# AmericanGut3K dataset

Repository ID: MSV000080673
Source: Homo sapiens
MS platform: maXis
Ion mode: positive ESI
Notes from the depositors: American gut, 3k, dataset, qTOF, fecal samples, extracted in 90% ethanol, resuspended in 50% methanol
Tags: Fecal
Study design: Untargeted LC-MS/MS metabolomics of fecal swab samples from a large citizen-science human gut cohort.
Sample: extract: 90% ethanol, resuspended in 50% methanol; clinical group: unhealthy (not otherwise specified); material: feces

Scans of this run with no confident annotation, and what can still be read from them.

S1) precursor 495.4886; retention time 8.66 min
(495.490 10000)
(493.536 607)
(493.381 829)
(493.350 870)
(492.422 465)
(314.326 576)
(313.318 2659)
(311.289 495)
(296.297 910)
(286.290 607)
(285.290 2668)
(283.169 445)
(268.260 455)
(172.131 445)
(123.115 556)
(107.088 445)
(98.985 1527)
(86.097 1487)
Small ions: 86.097 C5H12N+.

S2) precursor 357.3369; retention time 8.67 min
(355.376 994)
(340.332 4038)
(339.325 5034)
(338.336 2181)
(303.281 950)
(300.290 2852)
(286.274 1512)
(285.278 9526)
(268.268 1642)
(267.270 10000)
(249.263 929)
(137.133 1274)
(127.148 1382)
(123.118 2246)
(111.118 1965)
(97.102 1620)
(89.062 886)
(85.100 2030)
Tentative composition C22H45O3+.

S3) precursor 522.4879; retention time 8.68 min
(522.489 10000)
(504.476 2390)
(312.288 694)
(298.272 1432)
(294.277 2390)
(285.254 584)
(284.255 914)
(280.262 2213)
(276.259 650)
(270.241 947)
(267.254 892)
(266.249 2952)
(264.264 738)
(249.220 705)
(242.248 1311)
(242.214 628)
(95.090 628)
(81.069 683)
Tentative composition C33H64NO3+.

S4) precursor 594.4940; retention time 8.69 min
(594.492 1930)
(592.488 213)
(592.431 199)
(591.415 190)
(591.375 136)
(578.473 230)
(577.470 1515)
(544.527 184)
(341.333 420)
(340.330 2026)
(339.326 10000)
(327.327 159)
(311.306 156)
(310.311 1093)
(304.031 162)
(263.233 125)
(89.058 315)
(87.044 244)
Ion C32H68NO8+, likely [M+NH4]+ of C32H64O8; structure open. Some main peaks are unassigned, so the spectrum may be mixed.

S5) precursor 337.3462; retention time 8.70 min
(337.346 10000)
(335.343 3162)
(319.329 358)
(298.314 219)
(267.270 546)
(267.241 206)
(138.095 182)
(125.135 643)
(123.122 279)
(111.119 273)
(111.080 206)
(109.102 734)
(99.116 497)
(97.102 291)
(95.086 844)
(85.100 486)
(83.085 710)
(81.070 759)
Tentative composition C23H45O+. This scan alone may not settle the call.

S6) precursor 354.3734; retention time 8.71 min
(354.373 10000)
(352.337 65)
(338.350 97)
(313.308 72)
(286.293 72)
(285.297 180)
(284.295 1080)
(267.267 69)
Tentative composition C23H48NO+. This scan alone may not settle the call.

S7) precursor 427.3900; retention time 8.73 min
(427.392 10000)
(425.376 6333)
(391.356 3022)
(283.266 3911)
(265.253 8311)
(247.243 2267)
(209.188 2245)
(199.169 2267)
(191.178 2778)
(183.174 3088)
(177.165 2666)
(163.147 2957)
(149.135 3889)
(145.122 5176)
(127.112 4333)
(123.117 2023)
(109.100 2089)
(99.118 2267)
Small ions: 163.147 C12H19+, 145.122 C8H17O2+, 127.112 C8H15O+, 123.117 C9H15+.

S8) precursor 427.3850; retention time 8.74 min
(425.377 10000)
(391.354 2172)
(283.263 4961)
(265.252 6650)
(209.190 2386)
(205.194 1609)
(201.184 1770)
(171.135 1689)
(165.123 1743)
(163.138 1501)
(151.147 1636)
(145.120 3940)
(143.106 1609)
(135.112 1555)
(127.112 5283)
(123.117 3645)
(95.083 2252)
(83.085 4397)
Small ions: 165.123 C6H17N2O3+, 143.106 C8H15O2+, 135.112 C5H15N2O2+, 127.112 C8H15O+, 123.117 C9H15+, 83.085 C6H11+.
